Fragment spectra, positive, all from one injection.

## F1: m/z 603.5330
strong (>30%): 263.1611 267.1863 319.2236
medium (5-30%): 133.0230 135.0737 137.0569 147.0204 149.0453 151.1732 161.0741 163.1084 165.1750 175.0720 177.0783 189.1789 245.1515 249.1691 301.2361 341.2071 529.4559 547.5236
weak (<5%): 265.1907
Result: Tentative composition C39H71O4+. This scan alone may not settle the call. Observed at 17.3 min.

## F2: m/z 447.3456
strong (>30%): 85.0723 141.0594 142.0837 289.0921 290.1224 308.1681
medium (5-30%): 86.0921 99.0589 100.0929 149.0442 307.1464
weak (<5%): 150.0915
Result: Tentative composition C28H47O4+. This scan alone may not settle the call. Some main peaks are unassigned, so the spectrum may be mixed. Observed at 17.5 min.

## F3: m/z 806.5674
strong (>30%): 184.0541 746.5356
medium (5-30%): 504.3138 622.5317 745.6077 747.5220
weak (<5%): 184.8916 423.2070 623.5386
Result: Tentative composition C46H81NO8P+. This scan alone may not settle the call. Some main peaks are unassigned, so the spectrum may be mixed. Observed at 17.7 min.

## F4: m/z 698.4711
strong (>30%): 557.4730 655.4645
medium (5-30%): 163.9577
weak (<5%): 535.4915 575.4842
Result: Ion C36H70NNaO8P+, likely [M+Na]+ of C36H70NO8P; structure open. Likely class: Glycerophospholipids. This scan alone may not settle the call. Observed at 17.9 min.
Peak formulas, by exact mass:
m/z 655.4645 C35H69NaO7P+ loss of HNCO

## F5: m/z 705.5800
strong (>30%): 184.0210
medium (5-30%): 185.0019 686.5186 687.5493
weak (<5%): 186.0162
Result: Tentative composition C40H82O7P+. This scan alone may not settle the call. Some main peaks are unassigned, so the spectrum may be mixed. Observed at 18.2 min.

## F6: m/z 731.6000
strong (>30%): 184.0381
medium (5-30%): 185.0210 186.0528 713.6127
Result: The ion is C41H84N2O6P+. This scan alone may not settle the call. Observed at 18.5 min.

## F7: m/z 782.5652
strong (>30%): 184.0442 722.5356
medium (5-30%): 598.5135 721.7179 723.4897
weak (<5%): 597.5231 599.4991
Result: Tentative composition C44H81NO8P+. Some main peaks are unassigned, so the spectrum may be mixed. Observed at 18.8 min.

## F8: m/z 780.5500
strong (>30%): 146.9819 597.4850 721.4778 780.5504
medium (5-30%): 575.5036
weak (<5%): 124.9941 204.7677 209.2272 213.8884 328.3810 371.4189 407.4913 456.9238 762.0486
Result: Ion C42H80NNaO8P+, likely [M+Na]+ of C42H80NO8P; structure open. Observed at 18.8 min.
Peak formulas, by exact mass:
m/z 146.9819 C2H5NaO4P+
m/z 721.4778 C39H71NaO8P+ loss of C3H9N
m/z 780.5504 precursor

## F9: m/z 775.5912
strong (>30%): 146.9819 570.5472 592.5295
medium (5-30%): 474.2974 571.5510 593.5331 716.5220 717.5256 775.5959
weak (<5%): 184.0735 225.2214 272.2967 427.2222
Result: Tentative composition C42H84N2O8P+. This scan alone may not settle the call. Observed at 19.2 min.
Peak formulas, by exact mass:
m/z 184.0735 C5H15NO4P+
m/z 474.2974 C24H45NO6P+
m/z 570.5472 C35H72NO4+
m/z 592.5295 C37H70NO4+ loss of C5H14NO4P
m/z 716.5220 C39H75NO8P+ loss of C3H9N
m/z 775.5959 precursor

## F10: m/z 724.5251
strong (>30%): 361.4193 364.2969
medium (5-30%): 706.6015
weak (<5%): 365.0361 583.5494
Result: Tentative composition C41H75NO7P+. Observed at 20.0 min.
Peak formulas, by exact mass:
m/z 364.2969 C19H43NO3P+

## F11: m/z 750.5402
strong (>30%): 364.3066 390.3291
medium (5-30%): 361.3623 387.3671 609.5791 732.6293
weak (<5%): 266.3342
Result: Tentative composition C43H77NO7P+. This scan alone may not settle the call. Observed at 20.1 min.

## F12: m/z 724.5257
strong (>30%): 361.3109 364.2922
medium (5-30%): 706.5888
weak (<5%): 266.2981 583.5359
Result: The ion is C41H75NO7P+. This scan alone may not settle the call. Observed at 20.2 min.

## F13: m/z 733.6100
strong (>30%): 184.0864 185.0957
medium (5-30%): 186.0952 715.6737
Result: Tentative composition C41H84N2O6P+. The selected precursor is its M+2 isotope peak. Observed at 20.2 min.

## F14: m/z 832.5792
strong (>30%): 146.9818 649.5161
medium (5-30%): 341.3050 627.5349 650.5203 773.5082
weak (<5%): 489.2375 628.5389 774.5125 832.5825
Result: Tentatively the lipid PC 38:4 (C46H84NO8P, [M+Na]+). Observed at 20.6 min.
Peak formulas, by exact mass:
m/z 146.9818 C2H5NaO4P+
m/z 341.3050 C21H41O3+
m/z 489.2375 C25H39NaO6P+
m/z 773.5082 C43H75NaO8P+ loss of C3H9N
m/z 832.5825 precursor

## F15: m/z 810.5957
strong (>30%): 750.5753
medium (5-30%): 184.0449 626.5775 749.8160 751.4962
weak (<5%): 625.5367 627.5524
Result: Tentative composition C46H85NO8P+. This scan alone may not settle the call. Observed at 20.7 min.

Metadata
Species: Homo sapiens
Acquired on: LTQ Velos ETD
Study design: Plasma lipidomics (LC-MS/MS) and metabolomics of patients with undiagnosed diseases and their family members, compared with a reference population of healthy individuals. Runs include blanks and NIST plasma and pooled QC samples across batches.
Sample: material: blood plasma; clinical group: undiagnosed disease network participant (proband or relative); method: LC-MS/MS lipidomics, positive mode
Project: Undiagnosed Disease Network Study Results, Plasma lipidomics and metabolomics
